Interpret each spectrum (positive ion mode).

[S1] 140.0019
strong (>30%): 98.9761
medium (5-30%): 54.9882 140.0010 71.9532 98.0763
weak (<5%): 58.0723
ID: Reads as inorganic or metal-containing ion. Estimated probability 0.80. Retention 1084 s.

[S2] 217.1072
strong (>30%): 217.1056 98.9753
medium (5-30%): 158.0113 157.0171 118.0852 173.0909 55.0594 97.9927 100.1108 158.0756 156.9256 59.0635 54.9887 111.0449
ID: Tentative composition C10H17O5+. This spectrum alone may not be enough to confirm it. Retention 1084 s.

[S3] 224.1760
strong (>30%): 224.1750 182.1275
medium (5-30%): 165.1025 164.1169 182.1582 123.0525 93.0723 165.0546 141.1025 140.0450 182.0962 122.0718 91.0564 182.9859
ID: Mass differences fit C3H9N to 165.1025. Formula: undetermined. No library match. Retention 1084 s.

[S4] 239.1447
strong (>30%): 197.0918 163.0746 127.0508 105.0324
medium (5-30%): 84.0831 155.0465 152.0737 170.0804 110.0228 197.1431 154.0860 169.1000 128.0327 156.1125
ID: Formula: undetermined. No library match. Retention 1085 s.

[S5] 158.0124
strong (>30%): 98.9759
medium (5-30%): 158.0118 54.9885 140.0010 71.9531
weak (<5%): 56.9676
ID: Reads as inorganic or metal-containing ion. Estimated probability 0.80. Retention 1088 s.

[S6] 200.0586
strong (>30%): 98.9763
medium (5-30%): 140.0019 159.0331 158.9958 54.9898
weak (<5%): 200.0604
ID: Likely calcium adduct ion: CaC7H14NO3+. Estimated probability 0.58. Retention 1089 s.

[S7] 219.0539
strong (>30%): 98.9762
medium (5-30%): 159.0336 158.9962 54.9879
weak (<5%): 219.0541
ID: Reads as metal adduct ion. Estimated probability 0.60. Retention 1089 s.

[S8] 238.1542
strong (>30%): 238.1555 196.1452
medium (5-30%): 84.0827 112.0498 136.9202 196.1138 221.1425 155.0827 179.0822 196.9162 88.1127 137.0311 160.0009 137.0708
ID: Low-mass fragments fit 112.0498 C4H6N3O+, 88.1127 C5H14N+. Formula: undetermined. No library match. Retention 1090 s.

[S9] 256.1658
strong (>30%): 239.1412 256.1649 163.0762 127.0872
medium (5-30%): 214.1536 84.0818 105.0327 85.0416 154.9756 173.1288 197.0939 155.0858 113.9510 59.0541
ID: Low-mass fragments fit 127.0872 C6H11N2O+, 84.0818 C5H10N+. Formula: undetermined. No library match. Retention 1090 s.

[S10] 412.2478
strong (>30%): 100.1125 [C6H14N+] 412.2478 [C25H34NO4+ precursor]
medium (5-30%): 83.0873 88.1125 [C5H14N+] 325.2824
weak (<5%): 325.1805 313.1460
ID: Likely formula C25H33NO4 ([M+H]+, ion C25H34NO4+). A better scan would help confirm this. Estimated probability 0.71. Retention 1091 s.

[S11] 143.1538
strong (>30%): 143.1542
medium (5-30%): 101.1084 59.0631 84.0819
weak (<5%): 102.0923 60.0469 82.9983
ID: Tentative composition C8H19N2+. This spectrum alone may not be enough to confirm it. Retention 1091 s.

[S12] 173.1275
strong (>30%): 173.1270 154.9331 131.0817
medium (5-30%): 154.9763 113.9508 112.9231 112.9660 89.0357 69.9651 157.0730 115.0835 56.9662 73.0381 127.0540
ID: Mass differences fit C3H6 to 131.0817. Formula: undetermined. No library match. Retention 1091 s.

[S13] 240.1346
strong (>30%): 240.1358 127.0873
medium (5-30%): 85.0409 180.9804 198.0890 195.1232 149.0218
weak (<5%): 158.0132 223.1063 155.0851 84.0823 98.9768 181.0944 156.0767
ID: Mass differences fit C3H6 to 198.0890. Low-mass fragments fit 127.0873 C6H11N2O+. Formula: undetermined. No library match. Retention 1092 s.

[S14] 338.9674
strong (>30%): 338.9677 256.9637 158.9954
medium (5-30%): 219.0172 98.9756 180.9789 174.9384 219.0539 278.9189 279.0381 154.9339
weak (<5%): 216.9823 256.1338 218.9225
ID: Reads as inorganic or metal-containing ion. A better scan would help confirm this. Estimated probability 0.78. Retention 1096 s.

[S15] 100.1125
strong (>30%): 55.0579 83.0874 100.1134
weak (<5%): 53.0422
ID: Composition C6H14N+; not identified further. Retention 1097 s.

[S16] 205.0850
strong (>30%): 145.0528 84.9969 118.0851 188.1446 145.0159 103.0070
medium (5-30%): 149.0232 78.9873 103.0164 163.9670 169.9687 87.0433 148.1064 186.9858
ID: Likely calcium adduct ion: CaC6H17N2O3+. A better scan would help confirm this. Estimated probability 0.70. Retention 1100 s.

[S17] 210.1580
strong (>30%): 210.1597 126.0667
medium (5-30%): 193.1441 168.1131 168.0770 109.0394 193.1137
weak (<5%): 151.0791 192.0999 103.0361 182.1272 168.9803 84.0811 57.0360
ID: Low-mass fragments fit 109.0394 C5H5N2O+, 84.0811 C5H10N+. Formula: undetermined. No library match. Retention 1100 s.

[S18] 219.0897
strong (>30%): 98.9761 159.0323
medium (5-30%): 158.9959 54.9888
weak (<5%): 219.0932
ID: Reads as metal adduct ion. Estimated probability 0.71. Retention 1100 s.

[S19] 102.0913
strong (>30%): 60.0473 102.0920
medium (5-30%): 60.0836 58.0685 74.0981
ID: Tentative composition C5H12NO+. Retention 1102 s.

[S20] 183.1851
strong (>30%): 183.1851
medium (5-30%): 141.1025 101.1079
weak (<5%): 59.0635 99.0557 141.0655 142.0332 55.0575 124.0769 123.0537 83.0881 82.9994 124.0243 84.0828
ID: Tentative composition C11H23N2+. Retention 1103 s.

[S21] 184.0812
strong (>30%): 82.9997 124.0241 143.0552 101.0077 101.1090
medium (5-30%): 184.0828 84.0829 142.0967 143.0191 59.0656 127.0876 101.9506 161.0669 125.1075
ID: Formula: undetermined. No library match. Retention 1104 s.

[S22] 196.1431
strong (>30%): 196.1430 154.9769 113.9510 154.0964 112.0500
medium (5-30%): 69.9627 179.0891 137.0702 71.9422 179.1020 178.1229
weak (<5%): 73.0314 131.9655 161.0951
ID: Mass differences fit C3H6 to 154.0964. Low-mass fragments fit 112.0500 C4H6N3O+. Formula: undetermined. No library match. Retention 1105 s.

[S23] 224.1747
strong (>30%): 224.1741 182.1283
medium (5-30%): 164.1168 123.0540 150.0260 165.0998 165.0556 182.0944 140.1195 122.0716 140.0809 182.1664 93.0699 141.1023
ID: [M+H]+ of C12H21N3O; best candidate, uncertain: N-hexyl-1,5-dimethylpyrazole-3-carboxamide, CCCCCCNC(=O)c1cc(C)n(C)n1. Retention 1105 s.

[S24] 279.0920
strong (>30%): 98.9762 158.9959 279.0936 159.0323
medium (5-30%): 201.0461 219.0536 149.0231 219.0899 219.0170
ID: Reads as metal adduct ion. Estimated probability 0.56. Retention 1109 s.

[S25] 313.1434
strong (>30%): 149.0229 [C8H5O3+ (C11H16O lost)] 91.0557 313.1440 [C19H21O4+ precursor]
medium (5-30%): 205.0858 [C12H13O3+ (C7H8O lost)]
weak (<5%): 239.0675 212.1352 255.1410 100.1127
ID: Tentative composition C19H21O4+. This spectrum alone may not be enough to confirm it. Estimated probability 0.60. Retention 1111 s.
Ranked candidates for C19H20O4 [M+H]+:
  Benzyl butyl phthalate, CCCCOC(=O)c1ccccc1C(=O)OCc1ccccc1 48%
  other 52%

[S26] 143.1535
strong (>30%): 143.1544 [C8H19N2+ precursor]
medium (5-30%): 101.1079 [C5H13N2+ (C3H6 lost)] 59.0629 84.0816 [C5H10N+ (C3H9N lost)] 102.0930
weak (<5%): 60.0479 83.0017
ID: Likely formula C8H18N2 ([M+H]+, ion C8H19N2+). Estimated probability 0.87. Retention 1112 s.
Ranked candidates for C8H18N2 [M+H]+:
  N,N'-di(propan-2-yl)ethene-1,2-diamine, CC(C)NC=CNC(C)C 6%
  N,N'-di(propan-2-yl)ethanimidamide, CC(=NC(C)C)NC(C)C 6%
  other 88%

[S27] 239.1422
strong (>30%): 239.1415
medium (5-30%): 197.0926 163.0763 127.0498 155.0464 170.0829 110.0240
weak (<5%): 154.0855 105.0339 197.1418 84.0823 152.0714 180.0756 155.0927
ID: Formula: undetermined. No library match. Retention 1113 s.

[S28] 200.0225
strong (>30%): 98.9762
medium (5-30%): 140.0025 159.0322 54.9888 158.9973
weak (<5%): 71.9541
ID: Likely calcium adduct ion: CaC6H10NO4+. Estimated probability 0.80. Retention 1117 s.

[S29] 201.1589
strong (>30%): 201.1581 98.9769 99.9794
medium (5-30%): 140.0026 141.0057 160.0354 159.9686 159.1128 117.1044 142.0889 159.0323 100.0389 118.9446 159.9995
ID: Mass differences fit C3H6 to 159.1128. Low-mass fragments fit 100.0389 C4H6NO2+. Formula: undetermined. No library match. Retention 1118 s.

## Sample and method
Sample origin: Homo sapiens
Study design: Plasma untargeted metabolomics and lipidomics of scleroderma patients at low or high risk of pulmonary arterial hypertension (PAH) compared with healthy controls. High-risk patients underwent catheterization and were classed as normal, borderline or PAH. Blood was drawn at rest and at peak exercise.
Treatment: rest
Method: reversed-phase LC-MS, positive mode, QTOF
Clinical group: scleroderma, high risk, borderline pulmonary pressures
Material: plasma
Study: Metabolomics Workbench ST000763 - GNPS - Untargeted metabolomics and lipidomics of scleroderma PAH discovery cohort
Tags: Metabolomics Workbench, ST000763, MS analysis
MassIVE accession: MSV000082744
